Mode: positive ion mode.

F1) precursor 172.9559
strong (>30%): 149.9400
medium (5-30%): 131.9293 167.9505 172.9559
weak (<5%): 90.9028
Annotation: Reads as inorganic or metal-containing ion. Estimated probability 0.80. Observed at 12.6 min.

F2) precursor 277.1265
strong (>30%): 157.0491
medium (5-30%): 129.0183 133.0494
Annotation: Likely Triethyl citrate, CCOC(=O)CC(O)(CC(=O)OCC)C(=O)OCC or a close isomer (C12H20O7, [M+H]+). Likely class: Carboxylic acids and derivatives. Estimated probability 0.78. Observed at 12.6 min.
Peaks: 129.0183 C5H5O4+; 133.0494 C5H9O4+; 157.0491 C7H9O4+
Chance of each structure for C12H20O7 [M+H]+: 0.45 Triethyl citrate, CCOC(=O)CC(O)(CC(=O)OCC)C(=O)OCC; 0.55 something else

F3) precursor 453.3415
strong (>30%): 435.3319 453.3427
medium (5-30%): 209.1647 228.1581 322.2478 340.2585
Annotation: [M+H]+ of C24H44N4O4; best candidate, uncertain: O=C1CCCCCNC(=O)CCCCCNC(=O)CCCCCNC(=O)CCCCCN1. Estimated probability 0.52. Observed at 12.6 min.
Peaks: 209.1647 C12H21N2O+; 228.1581 C12H22NO3+; 322.2478 C18H32N3O2+; 340.2585 C18H34N3O3+; 435.3319 C24H43N4O3+ loss of H2O; 453.3427 C24H45N4O4+ (precursor)
Chance of each structure for C24H44N4O4 [M+H]+: 0.52 O=C1CCCCCNC(=O)CCCCCNC(=O)CCCCCNC(=O)CCCCCN1; 0.48 something else

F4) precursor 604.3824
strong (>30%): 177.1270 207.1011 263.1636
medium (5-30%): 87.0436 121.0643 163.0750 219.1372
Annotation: [M+NH4]+ of C34H50O8, probably Cc1cc(CCC(=O)OCCOCCOCCOC(=O)CCc2cc(C)c(O)c(C(C)(C)C)c2)cc(C(C)(C)C)c1O. Likely class: Benzene and substituted derivatives. Estimated probability 0.85. Observed at 12.6 min.
Peaks: 87.0436 C4H7O2+; 121.0643 C8H9O+; 163.0750 C10H11O2+; 177.1270 C12H17O+ (*Cc1cc(C)c(O)c(C(C)(C)C)c1); 207.1011 C12H15O3+; 219.1372 C14H19O2+ (*C(=O)CCc1cc(C)c(O)c(C(C)(C)C)c1); 263.1636 C16H23O3+ (*CCOC(=O)CCc1cc(C)c(O)c(C(C)(C)C)c1)
Chance of each structure for C34H50O8 [M+NH4]+: 0.85 Cc1cc(CCC(=O)OCCOCCOCCOC(=O)CCc2cc(C)c(O)c(C(C)(C)C)c2)cc(C(C)(C)C)c1O; 0.15 something else

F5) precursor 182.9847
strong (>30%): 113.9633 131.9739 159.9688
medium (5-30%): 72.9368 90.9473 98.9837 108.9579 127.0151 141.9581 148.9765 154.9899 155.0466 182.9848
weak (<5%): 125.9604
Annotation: Reads as inorganic or metal-containing ion. Estimated probability 0.80. Observed at 12.7 min.

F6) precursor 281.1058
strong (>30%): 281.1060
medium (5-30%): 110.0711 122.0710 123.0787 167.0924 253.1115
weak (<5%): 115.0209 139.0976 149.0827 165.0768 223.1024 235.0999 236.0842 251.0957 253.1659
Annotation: Tentative composition C12H17N4O2S+. Estimated probability 0.53. Observed at 12.7 min.
Peaks: 110.0711 C5H8N3+; 115.0209 C5H7OS+; 122.0710 C6H8N3+; 123.0787 C6H9N3+•; 139.0976 C6H11N4+; 149.0827 C7H9N4+; 165.0768 C7H9N4O+; 167.0924 C7H11N4O+; 235.0999 C11H15N4S+ loss of CH2O2; 236.0842 C11H14N3OS+ loss of CH3NO; 251.0957 C11H15N4OS+ loss of CH2O; 253.1115 C11H17N4OS+ loss of CO

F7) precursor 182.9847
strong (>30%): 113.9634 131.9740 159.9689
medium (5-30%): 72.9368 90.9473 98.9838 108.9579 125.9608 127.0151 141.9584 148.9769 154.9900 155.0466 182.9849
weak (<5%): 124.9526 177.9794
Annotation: Reads as inorganic or metal-containing ion. Estimated probability 0.80. Observed at 12.7 min.

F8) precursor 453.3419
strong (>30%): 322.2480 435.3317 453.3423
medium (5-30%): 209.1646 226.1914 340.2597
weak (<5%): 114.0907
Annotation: Likely formula C24H44N4O4 ([M+H]+, ion C24H45N4O4+). Estimated probability 0.76. Observed at 12.8 min.
Peaks: 114.0907 C6H12NO+; 209.1646 C12H21N2O+; 226.1914 C12H24N3O+; 322.2480 C18H32N3O2+; 340.2597 C18H34N3O3+; 435.3317 C24H43N4O3+ loss of H2O; 453.3423 C24H45N4O4+ (precursor)
Chance of each structure for C24H44N4O4 [M+H]+: 0.18 O=C1CCCCCNC(=O)CCCCCNC(=O)CCCCCNC(=O)CCCCCN1; 0.05 CC1CCCC(=O)NCCCCCC(=O)NCCCCCC(=O)NCCCCCC(=O)N1 (in silico); 0.77 something else

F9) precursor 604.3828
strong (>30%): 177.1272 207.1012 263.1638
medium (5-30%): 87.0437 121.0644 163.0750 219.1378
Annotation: [M+NH4]+ of C34H50O8, probably Cc1cc(CCC(=O)OCCOCCOCCOC(=O)CCc2cc(C)c(O)c(C(C)(C)C)c2)cc(C(C)(C)C)c1O. Likely class: Benzene and substituted derivatives. Estimated probability 0.84. Observed at 12.8 min.
Peaks: 87.0437 C4H7O2+; 121.0644 C8H9O+; 163.0750 C10H11O2+; 177.1272 C12H17O+ (*Cc1cc(C)c(O)c(C(C)(C)C)c1); 207.1012 C12H15O3+; 219.1378 C14H19O2+ (*C(=O)CCc1cc(C)c(O)c(C(C)(C)C)c1); 263.1638 C16H23O3+ (*CCOC(=O)CCc1cc(C)c(O)c(C(C)(C)C)c1)
Chance of each structure for C34H50O8 [M+NH4]+: 0.84 Cc1cc(CCC(=O)OCCOCCOCCOC(=O)CCc2cc(C)c(O)c(C(C)(C)C)c2)cc(C(C)(C)C)c1O; 0.16 something else

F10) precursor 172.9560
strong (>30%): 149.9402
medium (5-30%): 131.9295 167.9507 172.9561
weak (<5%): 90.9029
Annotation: Reads as inorganic or metal-containing ion. Estimated probability 0.80. Observed at 12.8 min.

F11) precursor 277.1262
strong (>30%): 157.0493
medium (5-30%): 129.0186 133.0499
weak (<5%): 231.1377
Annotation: Likely Triethyl citrate, CCOC(=O)CC(O)(CC(=O)OCC)C(=O)OCC or a close isomer (C12H20O7, [M+H]+). Likely class: Carboxylic acids and derivatives. Estimated probability 0.79. Observed at 12.8 min.
Peaks: 129.0186 C5H5O4+; 133.0499 C5H9O4+; 157.0493 C7H9O4+
Chance of each structure for C12H20O7 [M+H]+: 0.45 Triethyl citrate, CCOC(=O)CC(O)(CC(=O)OCC)C(=O)OCC; 0.55 something else

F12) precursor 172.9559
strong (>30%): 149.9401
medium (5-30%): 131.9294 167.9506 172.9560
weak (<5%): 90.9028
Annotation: Reads as inorganic or metal-containing ion. Estimated probability 0.80. Observed at 12.8 min.

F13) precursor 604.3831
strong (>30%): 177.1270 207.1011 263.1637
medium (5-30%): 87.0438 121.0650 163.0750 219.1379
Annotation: [M+NH4]+ of C34H50O8, probably Cc1cc(CCC(=O)OCCOCCOCCOC(=O)CCc2cc(C)c(O)c(C(C)(C)C)c2)cc(C(C)(C)C)c1O. Likely class: Benzene and substituted derivatives. Estimated probability 0.84. Observed at 12.8 min.
Peaks: 87.0438 C4H7O2+; 121.0650 C8H9O+; 163.0750 C10H11O2+; 177.1270 C12H17O+ (*Cc1cc(C)c(O)c(C(C)(C)C)c1); 207.1011 C12H15O3+; 219.1379 C14H19O2+ (*C(=O)CCc1cc(C)c(O)c(C(C)(C)C)c1); 263.1637 C16H23O3+ (*CCOC(=O)CCc1cc(C)c(O)c(C(C)(C)C)c1)
Chance of each structure for C34H50O8 [M+NH4]+: 0.84 Cc1cc(CCC(=O)OCCOCCOCCOC(=O)CCc2cc(C)c(O)c(C(C)(C)C)c2)cc(C(C)(C)C)c1O; 0.16 something else

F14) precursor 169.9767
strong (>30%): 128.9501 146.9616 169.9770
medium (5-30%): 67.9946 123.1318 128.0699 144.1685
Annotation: Reads as inorganic or metal-containing ion. A better scan would help confirm this. Estimated probability 0.78. Observed at 12.9 min.

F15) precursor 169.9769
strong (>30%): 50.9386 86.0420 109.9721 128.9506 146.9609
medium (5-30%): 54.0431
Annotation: Reads as inorganic or metal-containing ion. Estimated probability 0.80. Observed at 12.9 min.

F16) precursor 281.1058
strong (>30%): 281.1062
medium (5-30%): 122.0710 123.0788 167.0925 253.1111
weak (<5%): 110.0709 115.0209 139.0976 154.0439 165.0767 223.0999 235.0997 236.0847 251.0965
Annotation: Tentative composition C12H17N4O2S+. Estimated probability 0.53. Observed at 12.9 min.
Peaks: 110.0709 C5H8N3+; 115.0209 C5H7OS+; 122.0710 C6H8N3+; 123.0788 C6H9N3+•; 139.0976 C6H11N4+; 154.0439 C6H8N3S+; 165.0767 C7H9N4O+; 167.0925 C7H11N4O+; 223.0999 C10H15N4S+ loss of C2H2O2; 235.0997 C11H15N4S+ loss of CH2O2; 236.0847 C11H14N3OS+ loss of CH3NO; 251.0965 C11H15N4OS+ loss of CH2O; 253.1111 C11H17N4OS+ loss of CO; 281.1062 C12H17N4O2S+ (precursor)

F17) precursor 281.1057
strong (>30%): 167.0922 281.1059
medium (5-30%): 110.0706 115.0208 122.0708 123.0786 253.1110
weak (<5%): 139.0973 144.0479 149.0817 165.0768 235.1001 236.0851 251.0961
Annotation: Tentative composition C12H17N4O2S+. Estimated probability 0.53. Observed at 13.0 min.
Peaks: 110.0706 C5H8N3+; 115.0208 C5H7OS+; 122.0708 C6H8N3+; 123.0786 C6H9N3+•; 139.0973 C6H11N4+; 144.0479 C6H10NOS+; 149.0817 C7H9N4+; 165.0768 C7H9N4O+; 167.0922 C7H11N4O+; 235.1001 C11H15N4S+ loss of CH2O2; 236.0851 C11H14N3OS+ loss of CH3NO; 251.0961 C11H15N4OS+ loss of CH2O; 253.1110 C11H17N4OS+ loss of CO; 281.1059 C12H17N4O2S+ (precursor)

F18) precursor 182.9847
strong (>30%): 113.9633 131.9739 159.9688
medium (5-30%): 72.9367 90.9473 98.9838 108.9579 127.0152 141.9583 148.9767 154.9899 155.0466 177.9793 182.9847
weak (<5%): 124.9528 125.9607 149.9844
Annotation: Reads as inorganic or metal-containing ion. Estimated probability 0.80. Observed at 13.0 min.

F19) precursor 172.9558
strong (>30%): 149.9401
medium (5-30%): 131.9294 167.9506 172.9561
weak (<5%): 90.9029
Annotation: Reads as inorganic or metal-containing ion. Estimated probability 0.80. Observed at 13.0 min.

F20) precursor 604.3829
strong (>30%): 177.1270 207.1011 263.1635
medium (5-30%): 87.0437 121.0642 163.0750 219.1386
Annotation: [M+NH4]+ of C34H50O8, probably Cc1cc(CCC(=O)OCCOCCOCCOC(=O)CCc2cc(C)c(O)c(C(C)(C)C)c2)cc(C(C)(C)C)c1O. Likely class: Benzene and substituted derivatives. Estimated probability 0.84. Observed at 13.0 min.
Peaks: 87.0437 C4H7O2+; 121.0642 C8H9O+; 163.0750 C10H11O2+; 177.1270 C12H17O+ (*Cc1cc(C)c(O)c(C(C)(C)C)c1); 207.1011 C12H15O3+; 219.1386 C14H19O2+ (*C(=O)CCc1cc(C)c(O)c(C(C)(C)C)c1); 263.1635 C16H23O3+ (*CCOC(=O)CCc1cc(C)c(O)c(C(C)(C)C)c1)
Chance of each structure for C34H50O8 [M+NH4]+: 0.84 Cc1cc(CCC(=O)OCCOCCOCCOC(=O)CCc2cc(C)c(O)c(C(C)(C)C)c2)cc(C(C)(C)C)c1O; 0.16 something else

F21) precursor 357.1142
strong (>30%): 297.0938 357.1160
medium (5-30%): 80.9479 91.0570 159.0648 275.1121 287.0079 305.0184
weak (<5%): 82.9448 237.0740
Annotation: Likely formula C14H22O9 ([M+Na]+, ion C14H22NaO9+). A better scan would help confirm this. Estimated probability 0.93. Observed at 13.0 min.
Peaks: 159.0648 C7H11O4+; 275.1121 C12H19O7+ loss of C2H3NaO2; 297.0938 C12H18NaO7+ loss of C2H4O2; 357.1160 C14H22NaO9+ (precursor)
Chance of each structure for C14H22O9 [M+Na]+: 0.33 [2-acetyloxy-3-(2,3-diacetyloxypropoxy)propyl] acetate, CC(=O)OCC(COCC(COC(C)=O)OC(C)=O)OC(C)=O; 0.10 CC(=O)OCC(COC(C)=O)OC(COC(C)=O)COC(C)=O; 0.08 CC(=O)OCC(COC(C)=O)OCC(COC(C)=O)OC(C)=O; 0.03 CC(=O)OC(OC(C)=O)C(C)OC(C)C(OC(C)=O)OC(C)=O; 0.46 something else

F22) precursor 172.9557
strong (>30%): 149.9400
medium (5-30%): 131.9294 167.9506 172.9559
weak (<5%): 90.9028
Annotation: Reads as inorganic or metal-containing ion. Estimated probability 0.80. Observed at 13.0 min.

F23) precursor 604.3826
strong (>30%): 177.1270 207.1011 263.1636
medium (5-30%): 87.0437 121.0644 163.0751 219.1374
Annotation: [M+NH4]+ of C34H50O8, probably Cc1cc(CCC(=O)OCCOCCOCCOC(=O)CCc2cc(C)c(O)c(C(C)(C)C)c2)cc(C(C)(C)C)c1O. Likely class: Benzene and substituted derivatives. Estimated probability 0.85. Observed at 13.1 min.
Peaks: 87.0437 C4H7O2+; 121.0644 C8H9O+; 163.0751 C10H11O2+; 177.1270 C12H17O+ (*Cc1cc(C)c(O)c(C(C)(C)C)c1); 207.1011 C12H15O3+; 219.1374 C14H19O2+ (*C(=O)CCc1cc(C)c(O)c(C(C)(C)C)c1); 263.1636 C16H23O3+ (*CCOC(=O)CCc1cc(C)c(O)c(C(C)(C)C)c1)
Chance of each structure for C34H50O8 [M+NH4]+: 0.85 Cc1cc(CCC(=O)OCCOCCOCCOC(=O)CCc2cc(C)c(O)c(C(C)(C)C)c2)cc(C(C)(C)C)c1O; 0.15 something else

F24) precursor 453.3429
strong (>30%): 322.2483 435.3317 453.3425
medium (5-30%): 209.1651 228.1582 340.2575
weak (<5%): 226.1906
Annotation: [M+H]+ of C24H44N4O4; best candidate, uncertain: O=C1CCCCCNC(=O)CCCCCNC(=O)CCCCCNC(=O)CCCCCN1. Estimated probability 0.51. Observed at 13.1 min.
Peaks: 209.1651 C12H21N2O+; 226.1906 C12H24N3O+; 228.1582 C12H22NO3+; 322.2483 C18H32N3O2+; 340.2575 C18H34N3O3+; 435.3317 C24H43N4O3+ loss of H2O; 453.3425 C24H45N4O4+ (precursor)
Chance of each structure for C24H44N4O4 [M+H]+: 0.51 O=C1CCCCCNC(=O)CCCCCNC(=O)CCCCCNC(=O)CCCCCN1; 0.49 something else

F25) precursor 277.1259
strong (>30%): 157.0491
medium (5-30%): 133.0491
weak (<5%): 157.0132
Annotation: Likely Triethyl citrate, CCOC(=O)CC(O)(CC(=O)OCC)C(=O)OCC or a close isomer (C12H20O7, [M+H]+). Likely class: Carboxylic acids and derivatives. Estimated probability 0.79. Observed at 13.1 min.
Peaks: 133.0491 C5H9O4+; 157.0491 C7H9O4+
Chance of each structure for C12H20O7 [M+H]+: 0.45 Triethyl citrate, CCOC(=O)CC(O)(CC(=O)OCC)C(=O)OCC; 0.55 something else

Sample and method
Instrument: LTQ Orbitrap Elite
Run type: pooled QC
Project: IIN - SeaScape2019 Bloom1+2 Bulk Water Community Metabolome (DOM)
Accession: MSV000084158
